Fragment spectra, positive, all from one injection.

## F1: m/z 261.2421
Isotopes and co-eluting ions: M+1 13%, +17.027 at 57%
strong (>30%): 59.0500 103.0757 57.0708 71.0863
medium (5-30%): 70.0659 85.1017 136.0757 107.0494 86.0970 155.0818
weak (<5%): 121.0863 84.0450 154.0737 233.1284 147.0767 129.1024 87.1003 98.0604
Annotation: Low-mass fragments fit 103.0757 C5H11O2+, 85.1017 C6H13+. RT 3.6 min. CE 35.

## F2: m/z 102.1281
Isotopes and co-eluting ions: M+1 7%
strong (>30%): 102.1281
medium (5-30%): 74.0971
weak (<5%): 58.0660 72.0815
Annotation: [M+H]+ of C6H15N, probably Triethylamine, CCN(CC)CC. Class: Organonitrogen compounds. Estimated probability 0.77. RT 3.4 min. CE 35.
Fragment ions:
- 58.0660 = C3H8N+
- 72.0815 = C4H10N+
- 74.0971 = C4H12N+
- 102.1281 = precursor
Chance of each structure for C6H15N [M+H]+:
- Triethylamine, CCN(CC)CC, p=77%
- something else, p=23%

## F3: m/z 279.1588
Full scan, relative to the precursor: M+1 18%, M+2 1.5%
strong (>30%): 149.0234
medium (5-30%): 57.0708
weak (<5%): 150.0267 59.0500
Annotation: Tentatively Dibutyl phthalate, CCCCOC(=O)c1ccccc1C(=O)OCCCC or a related isomer (C16H22O4, [M+H]+). Class: Benzene and substituted derivatives. Estimated probability 0.55. RT 3.5 min. CE 35.
Fragment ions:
- 57.0708 = C4H9+
- 149.0234 = C8H5O3+
Chance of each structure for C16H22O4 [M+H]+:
- Dibutyl phthalate, CCCCOC(=O)c1ccccc1C(=O)OCCCC, p=55%
- Diisobutyl phthalate, CC(C)COC(=O)c1ccccc1C(=O)OCC(C)C, p=11%
- something else, p=34%

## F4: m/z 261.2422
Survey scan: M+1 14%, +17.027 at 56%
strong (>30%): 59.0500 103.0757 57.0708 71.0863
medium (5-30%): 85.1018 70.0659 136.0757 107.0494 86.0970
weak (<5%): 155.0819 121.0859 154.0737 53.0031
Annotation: Low-mass fragments fit 103.0757 C5H11O2+, 85.1018 C6H13+. RT 3.4 min. CE 35.

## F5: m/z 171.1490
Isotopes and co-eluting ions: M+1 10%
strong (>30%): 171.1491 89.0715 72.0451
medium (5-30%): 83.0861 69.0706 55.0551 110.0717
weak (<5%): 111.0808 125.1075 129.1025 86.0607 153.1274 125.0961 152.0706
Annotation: C9H19N2O+; most likely C9H18N2O as [M+H]+. No structure assigned. Estimated probability 0.88. RT 3.4 min. CE 35.
Fragment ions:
- 55.0551 = C4H7+
- 69.0706 = C5H9+
- 72.0451 = C3H6NO+
- 83.0861 = C6H11+
- 89.0715 = C3H9N2O+
- 111.0808 = C7H11O+
- 125.1075 = C7H13N2+
- 129.1025 = C6H13N2O+
- 171.1491 = precursor
Chance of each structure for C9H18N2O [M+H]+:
- 3-Cyclohexyl-1,1-dimethylurea, CN(C)C(=O)NC1CCCCC1, p=27%
- something else, p=73%

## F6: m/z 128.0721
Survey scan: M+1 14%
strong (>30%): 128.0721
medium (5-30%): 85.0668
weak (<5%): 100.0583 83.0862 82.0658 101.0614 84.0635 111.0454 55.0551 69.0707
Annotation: Neutral losses: HCN to 101.0614, HNCO to 85.0668, CH2O2 to 82.0658. Low-mass fragments fit 82.0658 C5H8N+. RT 3.3 min. CE 35.

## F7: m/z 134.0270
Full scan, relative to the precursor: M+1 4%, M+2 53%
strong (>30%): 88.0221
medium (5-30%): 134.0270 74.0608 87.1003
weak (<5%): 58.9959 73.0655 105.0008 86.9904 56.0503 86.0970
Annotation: [M+H]+ of C4H7NO2S, probably Thiazolidine-4-carboxylic acid, O=C(O)C1CSCN1. Class: Carboxylic acids and derivatives. Estimated probability 0.72. RT 3.5 min. CE 35.
Fragment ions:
- 74.0608 = C3H8NO+
- 88.0221 = C3H6NS+
- 134.0270 = precursor
Chance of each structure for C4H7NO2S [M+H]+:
- Thiazolidine-4-carboxylic acid, O=C(O)C1CSCN1, p=72%
- 3,4-dihydro-2H-1,3-thiazole-1-carboxylic acid, O=C(O)S1=CCNC1, p=6%
- 1,3-thiazolidin-4-yl formate, O=COC1CSCN1, p=3%
- something else, p=19%

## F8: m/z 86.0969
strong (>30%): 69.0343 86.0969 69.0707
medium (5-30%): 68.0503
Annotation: Tentative composition C5H12N+. The spectrum may be mixed. RT 3.4 min. CE 35.

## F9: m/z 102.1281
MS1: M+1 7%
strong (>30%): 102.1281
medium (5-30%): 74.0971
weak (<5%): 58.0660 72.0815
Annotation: [M+H]+ of C6H15N, probably Triethylamine, CCN(CC)CC. Class: Organonitrogen compounds. Estimated probability 0.77. RT 3.6 min. CE 35.
Fragment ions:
- 58.0660 = C3H8N+
- 72.0815 = C4H10N+
- 74.0971 = C4H12N+
- 102.1281 = precursor
Chance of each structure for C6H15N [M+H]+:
- Triethylamine, CCN(CC)CC, p=77%
- something else, p=23%

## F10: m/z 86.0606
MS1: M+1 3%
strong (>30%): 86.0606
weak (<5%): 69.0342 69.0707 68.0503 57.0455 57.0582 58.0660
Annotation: Neutral losses: NH3 to 69.0342, H2O to 68.0503, CO to 58.0660. RT 3.6 min. CE 35.

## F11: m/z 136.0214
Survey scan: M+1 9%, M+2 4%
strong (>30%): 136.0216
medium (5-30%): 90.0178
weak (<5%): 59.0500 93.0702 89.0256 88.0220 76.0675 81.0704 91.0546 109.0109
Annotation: Tentative composition C7H6NS+. This spectrum alone may not be enough to confirm it. RT 3.4 min. CE 35.

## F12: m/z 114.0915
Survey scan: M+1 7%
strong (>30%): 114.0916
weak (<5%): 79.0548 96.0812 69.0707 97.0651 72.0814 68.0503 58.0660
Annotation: [M+H]+ of C6H11NO, probably Caprolactam, OC1=NCCCCC1. Estimated probability 0.72. RT 3.4 min. CE 35.
Fragment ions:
- 58.0660 = C3H8N+
- 68.0503 = C4H6N+
- 69.0707 = C5H9+
- 72.0814 = C4H10N+
- 79.0548 = C6H7+
- 96.0812 = C6H10N+
- 97.0651 = C6H9O+
- 114.0916 = precursor
Chance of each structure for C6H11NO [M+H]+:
- Caprolactam, OC1=NCCCCC1, p=72%
- something else, p=28%

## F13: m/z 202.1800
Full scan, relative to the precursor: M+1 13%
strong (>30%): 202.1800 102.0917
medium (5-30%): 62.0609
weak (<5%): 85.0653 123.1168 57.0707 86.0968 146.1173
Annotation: [M+H]+ of C11H23NO2, probably 4-Hydroxy-1-(2-hydroxyethyl)-2,2,6,6-tetramethylpiperidine, CC1(C)CC(O)CC(C)(C)N1CCO. Class: Piperidines. Estimated probability 0.78. RT 3.4 min. CE 35.
Fragment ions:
- 62.0609 = C2H8NO+
- 85.0653 = C5H9O+
- 102.0917 = C5H12NO+
- 123.1168 = C9H15+
- 202.1800 = precursor
Chance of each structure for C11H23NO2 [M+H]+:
- 4-Hydroxy-1-(2-hydroxyethyl)-2,2,6,6-tetramethylpiperidine, CC1(C)CC(O)CC(C)(C)N1CCO, p=78%
- 1-(2-hydroxyethyl)-2,2,5,6-tetramethylpiperidin-4-ol, CC1C(O)CC(C)(C)N(CCO)C1C, p=4%
- 1-(2-hydroxyethyl)-2,2,5,5-tetramethylpiperidin-4-ol, CC1(C)CN(CCO)C(C)(C)CC1O, p=4%
- something else, p=14%

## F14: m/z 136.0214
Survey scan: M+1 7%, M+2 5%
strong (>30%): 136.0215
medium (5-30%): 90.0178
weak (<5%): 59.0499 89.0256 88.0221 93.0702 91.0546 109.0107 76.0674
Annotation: Neutral losses: HCN to 109.0107. RT 3.5 min. CE 35.

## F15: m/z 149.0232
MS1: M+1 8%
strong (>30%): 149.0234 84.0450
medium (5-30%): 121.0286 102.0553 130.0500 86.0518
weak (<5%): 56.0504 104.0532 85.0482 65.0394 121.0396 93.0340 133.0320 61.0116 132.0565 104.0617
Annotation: Tentative composition C8H5O3+. May be an in-source fragment. RT 3.5 min. CE 35.

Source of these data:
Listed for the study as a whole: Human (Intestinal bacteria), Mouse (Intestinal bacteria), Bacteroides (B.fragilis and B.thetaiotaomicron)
Acquired on: Thermo Q-Exactive HF
Treatment: 13C-labelled inulin tracer
Time: 24 h
Material: microbial cells
Method: HILIC-HRMS
Sample: sample source: Human feces
Dataset: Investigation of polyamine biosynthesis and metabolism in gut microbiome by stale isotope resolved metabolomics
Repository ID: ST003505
